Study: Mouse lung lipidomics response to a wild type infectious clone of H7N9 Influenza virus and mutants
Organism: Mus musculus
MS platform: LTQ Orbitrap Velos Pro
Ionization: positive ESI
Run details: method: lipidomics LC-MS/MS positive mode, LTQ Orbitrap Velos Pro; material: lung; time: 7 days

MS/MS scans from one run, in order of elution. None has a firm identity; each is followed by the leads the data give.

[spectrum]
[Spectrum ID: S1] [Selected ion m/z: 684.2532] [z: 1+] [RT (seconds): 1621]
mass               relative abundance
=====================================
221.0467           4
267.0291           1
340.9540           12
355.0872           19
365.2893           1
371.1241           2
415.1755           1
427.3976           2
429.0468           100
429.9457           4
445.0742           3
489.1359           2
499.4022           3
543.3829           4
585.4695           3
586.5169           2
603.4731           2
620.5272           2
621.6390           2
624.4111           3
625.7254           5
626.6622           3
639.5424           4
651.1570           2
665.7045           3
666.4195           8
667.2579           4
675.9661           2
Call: Likely siloxane background ion. This scan alone may not settle the call.

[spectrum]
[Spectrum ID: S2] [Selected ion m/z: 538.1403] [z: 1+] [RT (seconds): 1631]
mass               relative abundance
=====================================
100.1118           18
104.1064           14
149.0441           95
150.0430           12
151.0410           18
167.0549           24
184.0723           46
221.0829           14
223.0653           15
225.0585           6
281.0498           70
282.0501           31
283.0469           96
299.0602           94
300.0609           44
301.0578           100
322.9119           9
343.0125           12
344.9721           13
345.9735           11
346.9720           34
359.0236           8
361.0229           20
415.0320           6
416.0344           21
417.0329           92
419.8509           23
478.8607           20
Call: By mass alone: 104.1064 C5H14NO+, 100.1118 C6H14N+.

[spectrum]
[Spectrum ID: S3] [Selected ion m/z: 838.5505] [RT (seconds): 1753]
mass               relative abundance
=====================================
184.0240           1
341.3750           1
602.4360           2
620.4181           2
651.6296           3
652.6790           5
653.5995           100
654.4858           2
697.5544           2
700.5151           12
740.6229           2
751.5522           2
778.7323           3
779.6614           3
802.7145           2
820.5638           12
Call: Ion formula probably C46H79NO10P+. The selected precursor is its M+2 isotope peak.

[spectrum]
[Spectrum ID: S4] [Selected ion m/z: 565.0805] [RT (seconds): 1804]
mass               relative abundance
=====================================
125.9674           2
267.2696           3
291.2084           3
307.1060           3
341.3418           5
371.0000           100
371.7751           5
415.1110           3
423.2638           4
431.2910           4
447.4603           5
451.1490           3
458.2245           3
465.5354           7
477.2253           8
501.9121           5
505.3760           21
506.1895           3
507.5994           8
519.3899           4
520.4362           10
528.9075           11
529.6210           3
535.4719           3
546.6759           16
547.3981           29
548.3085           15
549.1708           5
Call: Tentatively dTDP-D-glucose, Cc1cn(C2CC(O)C(COP(=O)(O)OP(=O)(O)OC3OC(CO)C(O)C(O)C3O)O2)c(=O)[nH]c1=O or a related isomer (C16H26N2O16P2, [M+H]+).
Chance of each structure for C16H26N2O16P2 [M+H]+: dTDP-D-glucose, Cc1cn(C2CC(O)C(COP(=O)(O)OP(=O)(O)OC3OC(CO)C(O)C(O)C3O)O2)c(=O)[nH]c1=O, p=0.58; none of these, p=0.42
Peak assignments: 371.0000 = C10H12O13P+

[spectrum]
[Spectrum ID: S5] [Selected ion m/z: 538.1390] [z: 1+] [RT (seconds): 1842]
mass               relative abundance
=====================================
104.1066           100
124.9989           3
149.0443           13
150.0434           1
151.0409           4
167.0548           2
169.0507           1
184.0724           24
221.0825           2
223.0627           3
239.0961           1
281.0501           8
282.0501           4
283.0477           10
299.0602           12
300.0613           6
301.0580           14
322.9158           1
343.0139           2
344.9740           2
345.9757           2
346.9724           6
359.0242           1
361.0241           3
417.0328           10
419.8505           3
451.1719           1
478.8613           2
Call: By mass alone: 104.1066 C5H14NO+. Often a marker: 104.1066 (choline); isomers are possible.

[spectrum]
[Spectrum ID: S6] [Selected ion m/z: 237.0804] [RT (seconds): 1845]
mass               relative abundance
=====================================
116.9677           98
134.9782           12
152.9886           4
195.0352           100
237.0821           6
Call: Probably not a sample metabolite as such: calcium adduct ion, CaC8H21O3S+.

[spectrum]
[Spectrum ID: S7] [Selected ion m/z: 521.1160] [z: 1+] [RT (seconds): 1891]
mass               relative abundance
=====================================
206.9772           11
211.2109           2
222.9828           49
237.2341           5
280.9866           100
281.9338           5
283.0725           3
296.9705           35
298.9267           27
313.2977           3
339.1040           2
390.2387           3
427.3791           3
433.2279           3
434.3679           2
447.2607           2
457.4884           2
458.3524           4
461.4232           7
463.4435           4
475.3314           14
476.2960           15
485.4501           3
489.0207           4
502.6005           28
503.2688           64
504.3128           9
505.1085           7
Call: Likely siloxane background ion. This scan alone may not settle the call.

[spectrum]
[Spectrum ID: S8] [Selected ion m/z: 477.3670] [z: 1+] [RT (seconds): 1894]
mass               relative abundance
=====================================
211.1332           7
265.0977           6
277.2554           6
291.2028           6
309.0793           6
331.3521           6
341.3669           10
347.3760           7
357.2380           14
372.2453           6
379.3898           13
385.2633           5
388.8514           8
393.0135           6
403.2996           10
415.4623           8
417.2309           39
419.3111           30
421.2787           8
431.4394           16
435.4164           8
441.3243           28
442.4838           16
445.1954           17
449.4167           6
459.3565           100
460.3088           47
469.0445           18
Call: Ion formula probably C28H49N2O4+. Much of the strong signal is not assigned to this ion.

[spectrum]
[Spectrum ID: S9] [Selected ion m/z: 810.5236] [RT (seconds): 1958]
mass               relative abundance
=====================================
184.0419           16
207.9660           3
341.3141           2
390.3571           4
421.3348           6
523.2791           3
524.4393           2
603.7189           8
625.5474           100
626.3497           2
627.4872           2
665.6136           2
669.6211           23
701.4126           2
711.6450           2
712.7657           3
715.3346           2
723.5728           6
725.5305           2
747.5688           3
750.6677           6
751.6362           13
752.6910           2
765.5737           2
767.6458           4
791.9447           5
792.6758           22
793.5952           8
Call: Ion formula probably C44H77NO10P+.
Peak assignments: 390.3571 = C22H48NO4+

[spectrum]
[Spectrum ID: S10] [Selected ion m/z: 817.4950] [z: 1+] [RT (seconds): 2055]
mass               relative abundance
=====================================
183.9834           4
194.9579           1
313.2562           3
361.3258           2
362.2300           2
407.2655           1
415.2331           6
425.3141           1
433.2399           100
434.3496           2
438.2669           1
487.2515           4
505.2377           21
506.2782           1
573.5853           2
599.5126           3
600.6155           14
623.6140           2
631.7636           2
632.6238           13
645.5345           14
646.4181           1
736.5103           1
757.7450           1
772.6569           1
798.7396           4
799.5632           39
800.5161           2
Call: Ion formula probably C44H75NaO10P+. This scan alone may not settle the call.

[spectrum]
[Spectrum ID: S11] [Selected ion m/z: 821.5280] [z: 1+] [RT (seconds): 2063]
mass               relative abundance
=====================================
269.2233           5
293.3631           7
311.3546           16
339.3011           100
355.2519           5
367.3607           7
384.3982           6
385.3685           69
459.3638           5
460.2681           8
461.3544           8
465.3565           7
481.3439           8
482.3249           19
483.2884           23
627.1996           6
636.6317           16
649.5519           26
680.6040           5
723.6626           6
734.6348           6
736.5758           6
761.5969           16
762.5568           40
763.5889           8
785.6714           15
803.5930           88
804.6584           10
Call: Ion formula probably C46H78O10P+. This scan alone may not settle the call. Much of the strong signal is not assigned to this ion.

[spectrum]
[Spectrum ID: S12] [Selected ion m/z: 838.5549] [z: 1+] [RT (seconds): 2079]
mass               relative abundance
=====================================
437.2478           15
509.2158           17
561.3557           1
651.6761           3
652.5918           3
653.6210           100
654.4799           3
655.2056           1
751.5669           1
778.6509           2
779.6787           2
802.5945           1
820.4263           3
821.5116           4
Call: Ion formula probably C46H81NO10P+.
Peak assignments: 653.6210 = C45H81O2+; 509.2158 = C25H36NO8P+•; 437.2478 = C31H33O2+

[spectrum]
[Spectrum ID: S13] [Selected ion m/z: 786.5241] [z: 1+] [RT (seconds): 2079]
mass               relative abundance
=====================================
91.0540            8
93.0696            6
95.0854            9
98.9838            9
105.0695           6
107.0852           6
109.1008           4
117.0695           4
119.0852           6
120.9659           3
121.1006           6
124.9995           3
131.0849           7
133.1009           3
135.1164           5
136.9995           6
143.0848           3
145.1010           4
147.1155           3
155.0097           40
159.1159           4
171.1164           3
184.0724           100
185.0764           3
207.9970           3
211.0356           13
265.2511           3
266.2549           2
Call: Probably PS 36:3, C42H76NO10P, as [M+H]+.
Peak assignments: 211.0356 = C6H12O6P+; 184.0724 = C5H15NO4P+; 155.0097 = C3H8O5P+; 136.9995 = C3H6O4P+; 135.1164 = C10H15+; 131.0849 = C10H11+; 121.1006 = C9H13+; 119.0852 = C9H11+; 109.1008 = C8H13+; 107.0852 = C8H11+; 105.0695 = C8H9+; 98.9838 = H4O4P+; 95.0854 = C7H11+; 93.0696 = C7H9+; 91.0540 = C7H7+

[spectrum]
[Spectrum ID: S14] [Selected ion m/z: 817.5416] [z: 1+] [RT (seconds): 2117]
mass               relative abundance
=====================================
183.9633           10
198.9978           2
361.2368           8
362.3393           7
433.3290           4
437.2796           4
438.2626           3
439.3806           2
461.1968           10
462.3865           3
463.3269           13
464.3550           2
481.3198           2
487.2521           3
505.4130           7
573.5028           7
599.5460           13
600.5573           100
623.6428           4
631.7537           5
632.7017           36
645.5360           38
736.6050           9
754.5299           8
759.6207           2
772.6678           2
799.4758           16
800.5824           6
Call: Ion formula probably C48H73N4O7+. Another ion of the same compound would help confirm this.

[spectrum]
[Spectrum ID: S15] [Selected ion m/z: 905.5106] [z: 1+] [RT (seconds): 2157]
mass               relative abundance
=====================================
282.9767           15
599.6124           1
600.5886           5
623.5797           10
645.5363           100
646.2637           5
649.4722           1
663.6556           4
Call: Lipid PI 38:6 (C47H79O13P, [M+Na]+); chains and positions are not fixed. This scan alone may not settle the call.

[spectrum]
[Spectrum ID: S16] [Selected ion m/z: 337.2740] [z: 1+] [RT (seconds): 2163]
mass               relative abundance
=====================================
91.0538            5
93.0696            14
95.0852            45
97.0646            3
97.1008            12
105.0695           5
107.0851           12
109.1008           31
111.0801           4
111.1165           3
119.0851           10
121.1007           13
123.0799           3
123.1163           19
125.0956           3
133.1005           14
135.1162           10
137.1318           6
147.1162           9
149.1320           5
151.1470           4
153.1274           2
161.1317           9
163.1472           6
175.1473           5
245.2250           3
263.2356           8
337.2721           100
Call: Probably MG 18:2, C21H38O4, as [M+H-H2O]+.
Peak assignments: 337.2721 = C21H37O3+ precursor; 263.2356 = C18H31O+ (C3H6O2 lost); 245.2250 = C18H29+ (C3H8O3 lost); 175.1473 = C13H19+; 163.1472 = C12H19+; 161.1317 = C12H17+; 153.1274 = C10H17O+; 151.1470 = C11H19+; 149.1320 = C11H17+; 147.1162 = C11H15+; 137.1318 = C10H17+; 135.1162 = C10H15+; 133.1005 = C10H13+; 125.0956 = C8H13O+; 123.1163 = C9H15+; 123.0799 = C8H11O+; 121.1007 = C9H13+; 119.0851 = C9H11+; 111.1165 = C8H15+; 111.0801 = C7H11O+; 109.1008 = C8H13+; 107.0851 = C8H11+; 105.0695 = C8H9+; 97.1008 = C7H13+; 97.0646 = C6H9O+; 95.0852 = C7H11+; 93.0696 = C7H9+; 91.0538 = C7H7+

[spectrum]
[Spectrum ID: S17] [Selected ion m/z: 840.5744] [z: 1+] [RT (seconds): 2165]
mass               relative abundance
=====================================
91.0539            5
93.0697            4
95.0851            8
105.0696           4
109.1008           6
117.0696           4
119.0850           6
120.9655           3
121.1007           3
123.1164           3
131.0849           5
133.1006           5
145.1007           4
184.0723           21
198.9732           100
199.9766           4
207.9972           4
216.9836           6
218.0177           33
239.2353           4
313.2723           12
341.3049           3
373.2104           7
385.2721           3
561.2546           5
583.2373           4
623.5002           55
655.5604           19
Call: Ion formula probably C46H83NO10P+.
Peak assignments: 655.5604 = C43H75O4+; 313.2723 = C19H37O3+; 239.2353 = C16H31O+; 184.0723 = C5H15NO4P+; 145.1007 = C11H13+; 133.1006 = C10H13+; 131.0849 = C10H11+; 119.0850 = C9H11+; 109.1008 = C8H13+; 105.0696 = C8H9+; 95.0851 = C7H11+; 93.0697 = C7H9+; 91.0539 = C7H7+

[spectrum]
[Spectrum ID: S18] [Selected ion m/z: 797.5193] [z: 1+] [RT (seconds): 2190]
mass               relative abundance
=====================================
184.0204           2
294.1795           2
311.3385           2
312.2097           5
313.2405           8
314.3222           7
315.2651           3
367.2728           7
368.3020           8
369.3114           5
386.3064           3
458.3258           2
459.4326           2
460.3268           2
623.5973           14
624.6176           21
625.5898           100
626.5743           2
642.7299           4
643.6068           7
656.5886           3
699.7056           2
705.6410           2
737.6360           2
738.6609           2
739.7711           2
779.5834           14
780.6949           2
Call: Ion formula probably C44H76O10P+. The selected precursor is its M+2 isotope peak.

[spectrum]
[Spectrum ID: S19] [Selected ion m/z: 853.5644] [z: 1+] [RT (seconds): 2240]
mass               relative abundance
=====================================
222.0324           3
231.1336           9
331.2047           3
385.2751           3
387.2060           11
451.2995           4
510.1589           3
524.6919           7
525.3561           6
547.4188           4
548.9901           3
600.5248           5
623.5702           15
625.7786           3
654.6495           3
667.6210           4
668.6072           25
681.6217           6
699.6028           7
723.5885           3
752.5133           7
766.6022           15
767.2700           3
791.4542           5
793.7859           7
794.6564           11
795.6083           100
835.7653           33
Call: Ion formula probably C46H82N2O10P+. Another ion of the same compound would help confirm this. Much of the strong signal is not assigned to this ion.
